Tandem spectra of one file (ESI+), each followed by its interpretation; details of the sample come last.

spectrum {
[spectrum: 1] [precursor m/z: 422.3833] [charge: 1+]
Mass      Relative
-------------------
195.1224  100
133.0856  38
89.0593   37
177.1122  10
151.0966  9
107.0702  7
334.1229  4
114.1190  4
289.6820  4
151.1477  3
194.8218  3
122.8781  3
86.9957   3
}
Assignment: [M+NH4]+ of C23H48O5; a weak lead is 2-[2-[2-(2-pentadecoxyethoxy)ethoxy]ethoxy]ethanol, CCCCCCCCCCCCCCCOCCOCCOCCOCCO or something close to it. It comes off at 624 s.
Peaks:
  195.1224 C8H19O5+
  151.0966 C6H15O4+
  107.0702 C4H11O3+
Structure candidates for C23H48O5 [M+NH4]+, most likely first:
  2-[2-[2-(2-pentadecoxyethoxy)ethoxy]ethoxy]ethanol, CCCCCCCCCCCCCCCOCCOCCOCCOCCO, p=37%
  not listed, p=63%

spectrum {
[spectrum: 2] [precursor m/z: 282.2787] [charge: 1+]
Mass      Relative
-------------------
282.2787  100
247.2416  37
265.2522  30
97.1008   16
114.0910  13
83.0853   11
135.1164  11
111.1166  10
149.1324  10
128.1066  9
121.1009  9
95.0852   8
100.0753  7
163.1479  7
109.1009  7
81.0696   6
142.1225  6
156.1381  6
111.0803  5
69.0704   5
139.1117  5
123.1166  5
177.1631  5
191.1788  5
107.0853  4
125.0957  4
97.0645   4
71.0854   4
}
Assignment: A weak lead: FA 18:1 amide, C18H35NO, [M+H]+. It comes off at 633 s.
Peaks:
  282.2787 C18H36NO+ (precursor)
  265.2522 C18H33O+
  247.2416 C18H31+
  156.1381 C9H18NO+
  149.1324 C11H17+
  142.1225 C8H16NO+
  139.1117 C9H15O+
  135.1164 C10H15+
  128.1066 C7H14NO+
  125.0957 C8H13O+
  123.1166 C9H15+
  121.1009 C9H13+
  114.0910 C6H12NO+
  111.1166 C8H15+
  111.0803 C7H11O+
  109.1009 C8H13+
  107.0853 C8H11+
  100.0753 C5H10NO+
  97.1008 C7H13+
  97.0645 C6H9O+
  95.0852 C7H11+
  83.0853 C6H11+
  81.0696 C6H9+
  71.0854 C5H11+
  69.0704 C5H9+

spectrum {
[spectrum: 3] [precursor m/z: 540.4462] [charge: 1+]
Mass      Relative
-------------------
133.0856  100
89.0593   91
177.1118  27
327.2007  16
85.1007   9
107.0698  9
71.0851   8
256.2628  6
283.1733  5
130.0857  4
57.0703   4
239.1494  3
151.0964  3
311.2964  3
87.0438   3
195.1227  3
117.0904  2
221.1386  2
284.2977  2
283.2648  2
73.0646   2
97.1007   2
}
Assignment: [M+NH4]+ of C28H58O8; a weak lead is CCCCCCCCCCCCCCOCCOCCOCCOCCOCCOCCOCCO or something close to it. Likely class: Organooxygen compounds. It comes off at 640 s.
Peaks:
  327.2007 C14H31O8+
  283.1733 C12H27O7+
  256.2628 C16H34NO+
  107.0698 C4H11O3+
  85.1007 C6H13+
  71.0851 C5H11+
  57.0703 C4H9+
Structure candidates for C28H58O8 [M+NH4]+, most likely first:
  CCCCCCCCCCCCCCOCCOCCOCCOCCOCCOCCOCCO, p=58%
  not listed, p=42%

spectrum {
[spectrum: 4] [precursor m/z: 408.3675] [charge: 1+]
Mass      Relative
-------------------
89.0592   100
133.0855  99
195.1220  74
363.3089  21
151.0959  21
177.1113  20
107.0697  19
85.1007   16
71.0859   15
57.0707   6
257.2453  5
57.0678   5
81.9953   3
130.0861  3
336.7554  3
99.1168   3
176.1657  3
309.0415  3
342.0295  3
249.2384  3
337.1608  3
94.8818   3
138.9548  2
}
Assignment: [M+NH4]+ of C22H46O5; a weak lead is 2-[2-[2-(2-tetradecoxyethoxy)ethoxy]ethoxy]ethanol, CCCCCCCCCCCCCCOCCOCCOCCOCCO or something close to it. Likely class: Organooxygen compounds. It comes off at 646 s.
Peaks:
  363.3089 C20H43O5+
  195.1220 C8H19O5+
  151.0959 C6H15O4+
  107.0697 C4H11O3+
  85.1007 C6H13+
  71.0859 C5H11+
  57.0707 C4H9+
Structure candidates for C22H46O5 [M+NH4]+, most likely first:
  2-[2-[2-(2-tetradecoxyethoxy)ethoxy]ethoxy]ethanol, CCCCCCCCCCCCCCOCCOCCOCCOCCO, p=63%
  not listed, p=37%

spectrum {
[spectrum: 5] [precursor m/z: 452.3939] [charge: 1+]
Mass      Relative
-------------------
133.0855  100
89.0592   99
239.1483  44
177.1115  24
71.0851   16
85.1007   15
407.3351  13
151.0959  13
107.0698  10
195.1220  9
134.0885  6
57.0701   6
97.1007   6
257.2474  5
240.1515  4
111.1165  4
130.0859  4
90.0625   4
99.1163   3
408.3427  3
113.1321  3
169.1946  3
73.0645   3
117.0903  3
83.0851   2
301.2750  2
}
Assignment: [M+NH4]+ of C24H50O6; probably CCCCCCCCCCCCCCOCCOCCOCCOCCOCCO or a near isomer. Likely class: Organooxygen compounds. It comes off at 652 s.
Peaks:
  407.3351 C22H47O6+
  239.1483 C10H23O6+
  195.1220 C8H19O5+
  151.0959 C6H15O4+
  111.1165 C8H15+
  107.0698 C4H11O3+
  97.1007 C7H13+
  85.1007 C6H13+
  71.0851 C5H11+
  57.0701 C4H9+
Structure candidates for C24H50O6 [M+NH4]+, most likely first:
  CCCCCCCCCCCCCCOCCOCCOCCOCCOCCO, p=72%
  not listed, p=28%

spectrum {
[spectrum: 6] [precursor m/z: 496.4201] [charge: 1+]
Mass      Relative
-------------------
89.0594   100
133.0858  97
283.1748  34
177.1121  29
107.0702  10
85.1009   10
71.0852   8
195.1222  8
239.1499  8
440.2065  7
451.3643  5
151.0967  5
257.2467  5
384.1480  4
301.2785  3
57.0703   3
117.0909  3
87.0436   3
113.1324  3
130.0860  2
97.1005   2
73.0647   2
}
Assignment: Likely formula C26H54O7 ([M+NH4]+, ion C26H58NO7+). It comes off at 656 s.
Peaks:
  283.1748 C12H27O7+
  257.2467 C16H33O2+
  195.1222 C8H19O5+
  151.0967 C6H15O4+
  107.0702 C4H11O3+
  85.1009 C6H13+
  71.0852 C5H11+
Structure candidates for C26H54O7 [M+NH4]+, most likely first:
  3,6,9,12,15,18-Hexaoxadotriacontan-1-ol, CCCCCCCCCCCCCCOCCOCCOCCOCCOCCOCCO, p=30%
  CCCCCCCCCCCCC(C)OCCOCCOCCOCCOCCOCCO (in silico), p=7%
  not listed, p=63%

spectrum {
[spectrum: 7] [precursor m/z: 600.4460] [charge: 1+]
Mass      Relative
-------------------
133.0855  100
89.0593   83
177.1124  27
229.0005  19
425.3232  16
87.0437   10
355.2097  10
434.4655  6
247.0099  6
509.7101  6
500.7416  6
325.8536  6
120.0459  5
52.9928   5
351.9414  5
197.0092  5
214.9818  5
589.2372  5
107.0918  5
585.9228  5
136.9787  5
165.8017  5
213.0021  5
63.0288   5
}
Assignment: Tentative composition C33H62NO8+. It comes off at 663 s.
Peaks:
  355.2097 C19H31O6+
  213.0021 C8H5O7+
  87.0437 C4H7O2+

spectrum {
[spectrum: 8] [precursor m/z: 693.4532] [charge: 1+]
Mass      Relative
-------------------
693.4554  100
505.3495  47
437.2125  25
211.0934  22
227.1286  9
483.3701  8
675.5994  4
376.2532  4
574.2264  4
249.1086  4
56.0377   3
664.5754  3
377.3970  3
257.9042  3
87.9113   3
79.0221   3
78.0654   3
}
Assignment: Tentative composition C37H66NaO10+. It comes off at 664 s.
Peaks:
  693.4554 C37H66NaO10+ (precursor)
  437.2125 C21H34NaO8+
  249.1086 C12H18NaO4+
  211.0934 C9H16NaO4+

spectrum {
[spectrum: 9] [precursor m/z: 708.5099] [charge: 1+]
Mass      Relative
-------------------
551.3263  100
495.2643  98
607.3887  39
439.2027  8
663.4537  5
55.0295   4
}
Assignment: Candidate ion formulas, none certain: C44H71NO4P+ (score 0.21, explains 76%). It comes off at 666 s.

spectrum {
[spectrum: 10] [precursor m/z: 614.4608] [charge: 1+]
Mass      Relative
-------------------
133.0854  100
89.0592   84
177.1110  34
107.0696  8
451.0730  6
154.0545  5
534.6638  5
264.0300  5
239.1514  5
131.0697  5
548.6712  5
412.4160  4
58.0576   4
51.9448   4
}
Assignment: Candidate ion formulas, none certain: C34H64NO8+ (score 0.64, explains 65%). If C34H64NO8+: fragments: 131.0697 C6H11O3+, 107.0696 C4H11O3+. It comes off at 667 s.

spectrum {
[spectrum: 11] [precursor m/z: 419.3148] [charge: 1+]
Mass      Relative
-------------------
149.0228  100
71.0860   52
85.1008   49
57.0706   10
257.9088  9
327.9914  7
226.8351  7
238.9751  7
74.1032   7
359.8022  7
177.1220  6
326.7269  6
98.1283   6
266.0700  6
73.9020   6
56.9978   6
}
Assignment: [M+H]+ of C26H42O4; probably Diisononyl phthalate, CC(C)CCCCCCOC(=O)c1ccccc1C(=O)OCCCCCCC(C)C or a near isomer. A better scan would help confirm this. It comes off at 687 s.
Peaks:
  149.0228 C8H5O3+
  85.1008 C6H13+
  71.0860 C5H11+
  57.0706 C4H9+
  56.9978 C2HO2+
Structure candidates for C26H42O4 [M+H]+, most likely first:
  Diisononyl phthalate, CC(C)CCCCCCOC(=O)c1ccccc1C(=O)OCCCCCCC(C)C, p=41%
  Maxacalcitol, C=C1C(=CC=C2CCCC3(C)C2CCC3C(C)OCCC(C)(C)O)CC(O)CC1O, p=7%
  Bis(3,5,5-trimethylhexyl) phthalate, CC(CCOC(=O)c1ccccc1C(=O)OCCC(C)CC(C)(C)C)CC(C)(C)C, p=5%
  Dinonyl phthalate, CCCCCCCCCOC(=O)c1ccccc1C(=O)OCCCCCCCCC, p=5%
  2-(16-methylheptadecoxycarbonyl)benzoic acid, CC(C)CCCCCCCCCCCCCCCOC(=O)c1ccccc1C(=O)O, p=3%
  not listed, p=39%

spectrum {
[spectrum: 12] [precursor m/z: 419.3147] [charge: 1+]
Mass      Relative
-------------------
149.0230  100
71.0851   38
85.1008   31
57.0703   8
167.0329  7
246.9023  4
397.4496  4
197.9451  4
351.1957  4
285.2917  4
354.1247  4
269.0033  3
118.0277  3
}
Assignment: Candidate ion formulas, none certain: C26H43O4+ (score 0.89, explains 57%). If right, neutral C26H42O4, [M+H]+. If C26H43O4+: fragment formulas: 167.0329 C8H7O4+, 149.0230 C8H5O3+, 85.1008 C6H13+, 71.0851 C5H11+, 57.0703 C4H9+. It comes off at 688 s.

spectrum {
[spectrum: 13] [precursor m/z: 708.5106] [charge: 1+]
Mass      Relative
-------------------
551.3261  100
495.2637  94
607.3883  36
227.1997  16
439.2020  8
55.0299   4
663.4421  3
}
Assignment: Candidate ion formulas, none certain: C44H71NO4P+ (score 0.18, explains 65%). It comes off at 718 s.

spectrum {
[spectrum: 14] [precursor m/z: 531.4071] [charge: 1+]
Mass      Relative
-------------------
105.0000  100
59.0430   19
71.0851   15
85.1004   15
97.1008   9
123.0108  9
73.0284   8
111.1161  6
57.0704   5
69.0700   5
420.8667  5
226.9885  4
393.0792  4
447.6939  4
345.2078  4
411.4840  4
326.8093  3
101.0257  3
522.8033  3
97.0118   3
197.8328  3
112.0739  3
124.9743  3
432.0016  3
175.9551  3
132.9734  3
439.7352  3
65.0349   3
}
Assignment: [M+H]+ of C30H58O5S; probably CCCCCCCCCCCCOC(=O)CCSCCC(=O)OCCCCCCC(O)CCCCC or a near isomer. It comes off at 733 s.
Peaks:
  123.0108 C3H7O3S+
  111.1161 C8H15+
  105.0000 C3H5O2S+
  97.1008 C7H13+
  85.1004 C6H13+
  73.0284 C3H5O2+
  71.0851 C5H11+
  69.0700 C5H9+
  57.0704 C4H9+
Structure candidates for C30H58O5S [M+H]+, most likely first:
  Didodecyl 3,3'-sulphinylbispropionate, CCCCCCCCCCCCOC(=O)CC[S+]([O-])CCC(=O)OCCCCCCCCCCCC, p=29%
  CCCCCCCCCCCCOC(=O)CCSCCC(=O)OCCCCCCC(O)CCCCC, p=3%
  not listed, p=68%

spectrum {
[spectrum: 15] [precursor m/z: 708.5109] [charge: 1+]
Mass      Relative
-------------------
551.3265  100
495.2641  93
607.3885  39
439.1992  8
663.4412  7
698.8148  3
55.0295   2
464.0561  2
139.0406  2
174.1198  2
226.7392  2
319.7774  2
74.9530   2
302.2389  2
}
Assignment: Tentative composition C39H72NaO9+. The selected precursor is its M+1 isotope peak. It comes off at 733 s.

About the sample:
MS platform: LTQ Orbitrap Elite
Study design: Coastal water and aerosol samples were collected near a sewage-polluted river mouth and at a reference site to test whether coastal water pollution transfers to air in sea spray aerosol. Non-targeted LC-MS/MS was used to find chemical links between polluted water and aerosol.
Sample: run type: blank
Study: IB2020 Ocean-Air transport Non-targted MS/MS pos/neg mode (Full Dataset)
